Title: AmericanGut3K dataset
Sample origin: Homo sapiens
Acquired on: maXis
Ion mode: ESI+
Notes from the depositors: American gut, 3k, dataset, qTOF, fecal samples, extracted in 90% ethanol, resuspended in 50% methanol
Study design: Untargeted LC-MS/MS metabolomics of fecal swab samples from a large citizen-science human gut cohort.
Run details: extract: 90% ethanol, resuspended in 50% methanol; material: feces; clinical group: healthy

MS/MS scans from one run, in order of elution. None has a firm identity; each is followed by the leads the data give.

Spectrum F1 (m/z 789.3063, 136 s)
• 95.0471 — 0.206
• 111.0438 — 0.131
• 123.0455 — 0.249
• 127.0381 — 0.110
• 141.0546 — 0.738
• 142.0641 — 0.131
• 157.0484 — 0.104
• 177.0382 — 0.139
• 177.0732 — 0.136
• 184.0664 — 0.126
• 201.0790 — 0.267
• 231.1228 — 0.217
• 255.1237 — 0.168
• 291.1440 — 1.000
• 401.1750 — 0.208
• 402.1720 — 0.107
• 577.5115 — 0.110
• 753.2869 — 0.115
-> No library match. No formula scored well. Neutral losses: 2 H2O to 753.2869. Low-mass fragments fit 142.0641 C10H8N+, 141.0546 C7H9O3+.

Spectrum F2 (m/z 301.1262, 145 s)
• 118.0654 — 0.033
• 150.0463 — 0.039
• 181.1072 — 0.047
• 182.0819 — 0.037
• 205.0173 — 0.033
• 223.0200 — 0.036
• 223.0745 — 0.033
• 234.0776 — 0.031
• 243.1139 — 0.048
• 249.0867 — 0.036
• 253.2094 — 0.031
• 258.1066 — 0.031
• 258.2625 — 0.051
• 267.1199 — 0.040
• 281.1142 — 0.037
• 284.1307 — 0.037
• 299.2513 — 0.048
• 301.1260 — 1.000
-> Tentative composition C12H22NaO7+. Another ion of the same compound would help confirm this.

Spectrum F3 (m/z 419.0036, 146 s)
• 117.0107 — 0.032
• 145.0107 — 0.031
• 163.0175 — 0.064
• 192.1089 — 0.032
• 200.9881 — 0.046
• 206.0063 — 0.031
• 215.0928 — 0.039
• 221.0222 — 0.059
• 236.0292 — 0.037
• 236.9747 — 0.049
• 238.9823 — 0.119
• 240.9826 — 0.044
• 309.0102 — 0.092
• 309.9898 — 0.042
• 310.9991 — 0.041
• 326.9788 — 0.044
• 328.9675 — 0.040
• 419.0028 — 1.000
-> Tentative composition C12H19Cl3NaO8+. A better scan would help confirm this.

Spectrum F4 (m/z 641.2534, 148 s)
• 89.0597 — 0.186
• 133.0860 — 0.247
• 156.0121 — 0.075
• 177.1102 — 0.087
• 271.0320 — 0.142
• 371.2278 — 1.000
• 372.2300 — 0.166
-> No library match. No formula scored well. Low-mass fragments fit 133.0860 C6H13O3+, 89.0597 C4H9O2+. Commonly read as 133.0860 (polyethylene glycol unit), 89.0597 (polyethylene glycol unit), though other structures fit.

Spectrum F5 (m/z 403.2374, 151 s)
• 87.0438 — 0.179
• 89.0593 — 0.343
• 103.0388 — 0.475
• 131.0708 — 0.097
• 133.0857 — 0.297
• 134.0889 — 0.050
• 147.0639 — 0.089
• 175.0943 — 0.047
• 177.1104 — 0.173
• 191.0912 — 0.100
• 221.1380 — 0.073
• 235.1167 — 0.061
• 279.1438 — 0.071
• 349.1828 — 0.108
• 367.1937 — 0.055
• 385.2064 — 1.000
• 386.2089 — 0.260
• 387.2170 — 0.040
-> Likely magnesium adduct ion: MgC14H36N4O6Na+.

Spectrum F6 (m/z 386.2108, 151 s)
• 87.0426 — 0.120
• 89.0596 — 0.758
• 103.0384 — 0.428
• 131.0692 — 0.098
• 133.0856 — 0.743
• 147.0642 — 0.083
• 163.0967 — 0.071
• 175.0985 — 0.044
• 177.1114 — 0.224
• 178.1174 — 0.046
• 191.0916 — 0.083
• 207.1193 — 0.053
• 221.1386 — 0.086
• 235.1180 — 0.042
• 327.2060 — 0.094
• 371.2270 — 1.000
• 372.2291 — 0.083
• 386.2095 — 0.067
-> Likely magnesium adduct ion: MgC13H34N2O9+.

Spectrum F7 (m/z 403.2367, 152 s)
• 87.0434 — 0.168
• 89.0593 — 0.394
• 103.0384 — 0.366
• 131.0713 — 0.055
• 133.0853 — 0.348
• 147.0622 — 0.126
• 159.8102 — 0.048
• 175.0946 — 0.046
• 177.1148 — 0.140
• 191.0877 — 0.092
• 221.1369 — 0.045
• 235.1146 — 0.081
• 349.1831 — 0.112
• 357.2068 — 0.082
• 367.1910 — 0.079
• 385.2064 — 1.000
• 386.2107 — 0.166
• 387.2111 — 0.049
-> Likely magnesium adduct ion: MgC14H36N4O6Na+.

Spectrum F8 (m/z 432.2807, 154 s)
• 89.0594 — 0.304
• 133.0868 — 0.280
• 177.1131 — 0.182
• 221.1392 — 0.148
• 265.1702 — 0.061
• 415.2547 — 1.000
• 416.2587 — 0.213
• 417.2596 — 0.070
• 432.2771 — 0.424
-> Tentatively Nonaethylene glycol, OCCOCCOCCOCCOCCOCCOCCOCCOCCO (C18H38O10, [M+NH4]+). Another ion of the same compound would help confirm this.
Fragment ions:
- m/z 89.0594 C4H9O2+
- m/z 221.1392 C10H21O5+
- m/z 415.2547 C18H39O10+ loss of NH3
- m/z 432.2771 C18H42NO10+ precursor
